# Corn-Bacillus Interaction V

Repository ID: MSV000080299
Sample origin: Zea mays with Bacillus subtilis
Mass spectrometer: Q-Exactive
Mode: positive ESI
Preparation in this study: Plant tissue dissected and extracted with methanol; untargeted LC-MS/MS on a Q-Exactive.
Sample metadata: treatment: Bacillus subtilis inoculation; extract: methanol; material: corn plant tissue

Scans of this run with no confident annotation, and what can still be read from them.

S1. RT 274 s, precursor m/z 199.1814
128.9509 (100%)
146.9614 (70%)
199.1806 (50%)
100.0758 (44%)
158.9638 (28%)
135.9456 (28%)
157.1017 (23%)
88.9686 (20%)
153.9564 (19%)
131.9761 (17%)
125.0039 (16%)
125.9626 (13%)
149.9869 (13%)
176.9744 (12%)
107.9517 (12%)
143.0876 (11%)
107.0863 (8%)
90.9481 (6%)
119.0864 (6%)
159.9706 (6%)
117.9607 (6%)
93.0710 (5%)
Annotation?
Best ion formula, uncertain: C11H23N2O+. The call may need more than this one scan. Some main peaks are unassigned, so the spectrum may be mixed.

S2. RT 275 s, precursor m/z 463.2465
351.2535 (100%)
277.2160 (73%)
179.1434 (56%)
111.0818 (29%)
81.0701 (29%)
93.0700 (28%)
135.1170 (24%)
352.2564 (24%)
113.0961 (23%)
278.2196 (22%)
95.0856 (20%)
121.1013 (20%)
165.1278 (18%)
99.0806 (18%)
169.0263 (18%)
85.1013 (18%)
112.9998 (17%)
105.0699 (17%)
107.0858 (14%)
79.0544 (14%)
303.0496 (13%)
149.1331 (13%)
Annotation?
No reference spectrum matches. Candidate ion formulas, none certain: C22H40O8P+ (score 0.53, explains 86%). Top candidate: [M+H]+ of C22H39O8P. If C22H40O8P+: assigned ions: 351.2535 C21H35O4+, 277.2160 C18H29O2+, 179.1434 C12H19O+, 169.0263 C4H10O5P+, 165.1278 C11H17O+, 149.1331 C11H17+, 135.1170 C10H15+, 121.1013 C9H13+, 113.0961 C7H13O+, 112.9998 CH6O4P+, 107.0858 C8H11+, 105.0699 C8H9+, 99.0806 C6H11O+, 95.0856 C7H11+, 93.0700 C7H9+, 85.1013 C6H13+, 81.0701 C6H9+, 79.0544 C6H7+.

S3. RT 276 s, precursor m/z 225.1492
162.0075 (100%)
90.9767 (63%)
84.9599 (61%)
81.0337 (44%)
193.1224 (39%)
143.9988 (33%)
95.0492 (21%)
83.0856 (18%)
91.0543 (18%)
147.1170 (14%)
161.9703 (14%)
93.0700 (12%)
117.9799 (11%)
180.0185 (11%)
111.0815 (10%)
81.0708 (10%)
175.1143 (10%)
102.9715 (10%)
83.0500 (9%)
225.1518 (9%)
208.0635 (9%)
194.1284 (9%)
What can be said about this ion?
Ion C13H21O3+, likely [M+H]+ of C13H20O3; structure open. Some main peaks are unassigned, so the spectrum may be mixed.

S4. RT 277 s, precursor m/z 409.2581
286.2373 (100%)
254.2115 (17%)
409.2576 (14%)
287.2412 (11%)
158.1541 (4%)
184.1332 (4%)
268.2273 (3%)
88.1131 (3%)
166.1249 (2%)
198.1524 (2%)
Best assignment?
Best ion formula, uncertain: C23H37O6+. A better scan would help confirm this.

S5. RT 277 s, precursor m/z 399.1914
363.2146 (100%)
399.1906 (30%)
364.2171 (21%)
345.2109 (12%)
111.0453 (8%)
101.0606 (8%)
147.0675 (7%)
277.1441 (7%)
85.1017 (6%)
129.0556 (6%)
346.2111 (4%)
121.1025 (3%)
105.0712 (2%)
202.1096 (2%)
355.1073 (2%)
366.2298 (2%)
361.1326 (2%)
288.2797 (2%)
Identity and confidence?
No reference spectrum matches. Formula: undetermined. Neutral losses: HCl to 363.2146. Small ions: 85.1017 C6H13+.

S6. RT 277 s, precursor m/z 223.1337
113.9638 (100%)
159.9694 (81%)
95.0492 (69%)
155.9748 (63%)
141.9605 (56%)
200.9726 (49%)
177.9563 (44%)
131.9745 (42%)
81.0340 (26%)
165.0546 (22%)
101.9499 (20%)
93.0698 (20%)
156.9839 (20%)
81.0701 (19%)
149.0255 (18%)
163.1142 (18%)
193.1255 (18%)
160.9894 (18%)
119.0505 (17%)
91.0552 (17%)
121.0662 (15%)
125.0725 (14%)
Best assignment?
Ion formula C13H19O3+; adduct and structure open. Possibly formed in the source. Some main peaks are unassigned, so the spectrum may be mixed.

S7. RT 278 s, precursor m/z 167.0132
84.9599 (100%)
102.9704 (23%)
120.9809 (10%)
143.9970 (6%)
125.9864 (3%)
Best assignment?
Likely inorganic or metal-containing ion. Confidence 0.80.

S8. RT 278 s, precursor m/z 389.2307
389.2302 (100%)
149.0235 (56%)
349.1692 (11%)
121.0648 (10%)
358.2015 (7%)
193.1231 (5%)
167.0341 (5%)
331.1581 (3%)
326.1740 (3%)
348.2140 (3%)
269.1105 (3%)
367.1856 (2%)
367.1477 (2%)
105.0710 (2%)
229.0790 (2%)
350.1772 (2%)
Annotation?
Best ion formula, uncertain: C21H34NaO5+. Another ion of the same compound would help confirm this. Confidence 0.62.
Fragment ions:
121.0648: C8H9O+
149.0235: C8H5O3+
167.0341: C8H7O4+
193.1231: C12H17O2+
389.2302: precursor

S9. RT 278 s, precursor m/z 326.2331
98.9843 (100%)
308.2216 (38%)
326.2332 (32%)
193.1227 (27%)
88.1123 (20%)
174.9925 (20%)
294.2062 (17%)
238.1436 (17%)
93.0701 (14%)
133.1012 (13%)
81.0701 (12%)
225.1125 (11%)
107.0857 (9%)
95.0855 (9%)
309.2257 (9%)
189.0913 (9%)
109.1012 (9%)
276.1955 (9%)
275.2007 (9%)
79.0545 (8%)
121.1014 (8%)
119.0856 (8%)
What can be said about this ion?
Ion C18H32NO4+, likely [M+H]+ of C18H31NO4; structure open. Confidence 0.81.
Fragment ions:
79.0545: C6H7+
81.0701: C6H9+
88.1123: C5H14N+
93.0701: C7H9+
95.0855: C7H11+
107.0857: C8H11+
109.1012: C8H13+
119.0856: C9H11+
121.1014: C9H13+
133.1012: C10H13+
193.1227: C12H17O2+
225.1125: C12H17O4+
238.1436: C13H20NO3+
276.1955: C17H26NO2+
294.2062: C17H28NO3+
308.2216: C18H30NO3+
326.2332: precursor

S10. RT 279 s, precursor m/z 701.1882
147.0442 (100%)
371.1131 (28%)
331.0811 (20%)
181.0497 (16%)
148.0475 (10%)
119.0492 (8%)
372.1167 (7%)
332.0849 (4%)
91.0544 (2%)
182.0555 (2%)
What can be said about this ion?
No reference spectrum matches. Candidate ion formulas, none certain: C25H37N2O21+ (score 0.27, explains 97%).

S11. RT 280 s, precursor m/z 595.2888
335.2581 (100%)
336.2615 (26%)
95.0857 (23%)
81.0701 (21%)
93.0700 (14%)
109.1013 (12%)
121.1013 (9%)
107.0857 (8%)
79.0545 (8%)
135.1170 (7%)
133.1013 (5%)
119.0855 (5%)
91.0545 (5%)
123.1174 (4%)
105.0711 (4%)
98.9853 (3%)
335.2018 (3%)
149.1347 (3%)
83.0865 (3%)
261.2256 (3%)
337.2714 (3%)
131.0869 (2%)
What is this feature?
Probably LPI 18:3, C27H47O12P, as [M+H]+. Confidence 0.73.
Fragment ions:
79.0545: C6H7+
81.0701: C6H9+
91.0545: C7H7+
93.0700: C7H9+
95.0857: C7H11+
107.0857: C8H11+
109.1013: C8H13+
119.0855: C9H11+
121.1013: C9H13+
123.1174: C9H15+
133.1013: C10H13+
135.1170: C10H15+
335.2581: C21H35O3+

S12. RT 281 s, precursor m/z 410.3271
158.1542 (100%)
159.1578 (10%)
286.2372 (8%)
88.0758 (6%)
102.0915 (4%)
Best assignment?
Best ion formula, uncertain: C24H44NO4+. A better scan would help confirm this. Confidence 0.85.
Fragment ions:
88.0758: C4H10NO+
102.0915: C5H12NO+
158.1542: C9H20NO+
286.2372: C16H32NO3+

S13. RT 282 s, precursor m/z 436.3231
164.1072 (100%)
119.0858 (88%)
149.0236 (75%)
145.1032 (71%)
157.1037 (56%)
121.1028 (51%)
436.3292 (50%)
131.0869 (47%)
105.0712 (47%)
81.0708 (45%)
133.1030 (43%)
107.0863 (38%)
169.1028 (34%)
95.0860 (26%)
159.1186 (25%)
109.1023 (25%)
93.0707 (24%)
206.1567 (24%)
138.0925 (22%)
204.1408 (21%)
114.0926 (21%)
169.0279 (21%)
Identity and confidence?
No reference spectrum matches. Formula: undetermined. Small ions: 164.1072 C10H14NO+, 119.0858 C9H11+, 107.0863 C8H11+, 95.0860 C7H11+, 93.0707 C7H9+.

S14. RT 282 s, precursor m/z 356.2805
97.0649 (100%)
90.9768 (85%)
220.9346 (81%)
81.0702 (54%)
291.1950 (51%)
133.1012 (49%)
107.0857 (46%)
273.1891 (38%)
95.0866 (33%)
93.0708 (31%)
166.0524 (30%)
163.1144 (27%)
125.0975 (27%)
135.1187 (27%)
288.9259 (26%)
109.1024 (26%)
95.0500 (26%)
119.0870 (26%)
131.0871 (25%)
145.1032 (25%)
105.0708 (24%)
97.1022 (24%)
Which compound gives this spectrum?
Best ion formula, uncertain: C20H38NO4+. A better scan would help confirm this.

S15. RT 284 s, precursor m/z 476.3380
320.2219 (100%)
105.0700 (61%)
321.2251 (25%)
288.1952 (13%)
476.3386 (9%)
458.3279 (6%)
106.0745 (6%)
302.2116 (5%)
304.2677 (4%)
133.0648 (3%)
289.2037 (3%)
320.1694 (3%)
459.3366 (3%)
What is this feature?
Best ion formula, uncertain: C28H46NO5+. A better scan would help confirm this. Confidence 0.85.
Fragment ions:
105.0700: C8H9+
288.1952: C18H26NO2+
302.2116: C19H28NO2+
320.2219: C19H30NO3+
458.3279: C28H44NO4+
476.3386: precursor

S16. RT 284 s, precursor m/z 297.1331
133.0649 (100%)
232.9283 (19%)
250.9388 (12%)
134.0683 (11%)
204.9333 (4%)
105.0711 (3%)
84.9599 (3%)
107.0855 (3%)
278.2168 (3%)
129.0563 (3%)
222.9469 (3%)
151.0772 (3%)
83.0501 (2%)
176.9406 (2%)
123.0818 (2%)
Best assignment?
Ion C15H21O6+, likely [M+H]+ of C15H20O6; structure open. Confidence 0.87.
Fragment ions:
133.0649: C9H9O+

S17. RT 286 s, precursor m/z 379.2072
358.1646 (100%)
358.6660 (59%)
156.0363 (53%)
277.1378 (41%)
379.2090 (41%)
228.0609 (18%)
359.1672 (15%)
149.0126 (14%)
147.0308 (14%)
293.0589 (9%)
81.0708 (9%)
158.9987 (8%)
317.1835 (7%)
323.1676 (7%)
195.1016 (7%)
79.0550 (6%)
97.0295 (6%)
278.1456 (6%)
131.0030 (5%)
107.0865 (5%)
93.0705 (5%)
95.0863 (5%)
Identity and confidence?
Best ion formula, uncertain: C16H31N2O8+. The call may need more than this one scan.

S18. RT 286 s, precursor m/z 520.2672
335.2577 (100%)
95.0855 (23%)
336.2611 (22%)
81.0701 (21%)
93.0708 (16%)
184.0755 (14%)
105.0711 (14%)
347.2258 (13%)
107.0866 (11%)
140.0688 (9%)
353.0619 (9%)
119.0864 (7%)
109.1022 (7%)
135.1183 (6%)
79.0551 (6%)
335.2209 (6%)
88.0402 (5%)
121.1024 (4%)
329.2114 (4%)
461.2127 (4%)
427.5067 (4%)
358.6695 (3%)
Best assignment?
Ion C24H43NO9P+, likely [M+H]+ of C24H42NO9P; structure open. Confidence 0.96.
Fragment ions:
79.0551: C6H7+
81.0701: C6H9+
88.0402: C3H6NO2+
93.0708: C7H9+
95.0855: C7H11+
107.0866: C8H11+
109.1022: C8H13+
119.0864: C9H11+
184.0755: C12H10NO+
329.2114: C21H29O3+
335.2209: C20H31O4+
335.2577: C21H35O3+

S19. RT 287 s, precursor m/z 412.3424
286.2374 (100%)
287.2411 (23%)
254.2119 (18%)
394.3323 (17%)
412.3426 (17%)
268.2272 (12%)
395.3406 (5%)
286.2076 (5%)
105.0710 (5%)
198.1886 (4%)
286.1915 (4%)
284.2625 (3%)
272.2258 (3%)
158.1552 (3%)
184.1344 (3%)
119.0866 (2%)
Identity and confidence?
Best ion formula, uncertain: C24H46NO4+. Confidence 0.83.
Fragment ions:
254.2119: C15H28NO2+
268.2272: C16H30NO2+
286.2374: C16H32NO3+
394.3323: C24H44NO3+
412.3426: precursor

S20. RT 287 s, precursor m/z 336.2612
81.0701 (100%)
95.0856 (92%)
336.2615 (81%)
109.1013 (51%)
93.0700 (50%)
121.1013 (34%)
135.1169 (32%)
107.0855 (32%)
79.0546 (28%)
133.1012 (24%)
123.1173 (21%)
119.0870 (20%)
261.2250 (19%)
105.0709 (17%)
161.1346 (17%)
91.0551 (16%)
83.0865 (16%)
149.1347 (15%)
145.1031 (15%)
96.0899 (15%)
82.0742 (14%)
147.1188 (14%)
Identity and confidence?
Ion C21H35O3+, likely [M+H]+ of C21H34O3; structure open. The selected precursor is its M+1 isotope peak. Confidence 0.71.

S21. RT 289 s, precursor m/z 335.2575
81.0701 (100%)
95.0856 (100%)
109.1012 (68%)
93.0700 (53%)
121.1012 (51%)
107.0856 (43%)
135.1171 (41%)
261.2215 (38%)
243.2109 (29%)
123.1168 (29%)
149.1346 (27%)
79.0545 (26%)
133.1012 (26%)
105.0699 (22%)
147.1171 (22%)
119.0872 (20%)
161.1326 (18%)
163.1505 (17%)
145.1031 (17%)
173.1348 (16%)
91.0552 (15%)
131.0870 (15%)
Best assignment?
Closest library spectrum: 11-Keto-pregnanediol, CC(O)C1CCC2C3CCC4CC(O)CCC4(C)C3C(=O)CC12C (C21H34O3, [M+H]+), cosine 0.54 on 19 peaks; too weak to name it. Candidate ion formulas, none certain: C21H35O3+ (score 0.59, explains 81%). If C21H35O3+: peaks explained: 261.2215 C18H29O+, 243.2109 C18H27+, 161.1326 C12H17+, 147.1171 C11H15+, 135.1171 C10H15+, 133.1012 C10H13+, 123.1168 C9H15+, 121.1012 C9H13+, 109.1012 C8H13+, 107.0856 C8H11+, 105.0699 C8H9+, 95.0856 C7H11+, 93.0700 C7H9+, 91.0552 C7H7+, 81.0701 C6H9+, 79.0545 C6H7+.

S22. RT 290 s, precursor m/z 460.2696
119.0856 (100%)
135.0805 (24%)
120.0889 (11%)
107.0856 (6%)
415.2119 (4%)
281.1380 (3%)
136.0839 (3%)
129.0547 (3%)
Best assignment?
Ion C26H38NO6+, likely [M+NH4]+ of C26H34O6; structure open. A better scan would help confirm this. Confidence 0.75.
Fragment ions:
107.0856: C8H11+
119.0856: C9H11+
135.0805: C9H11O+
415.2119: C24H31O6+
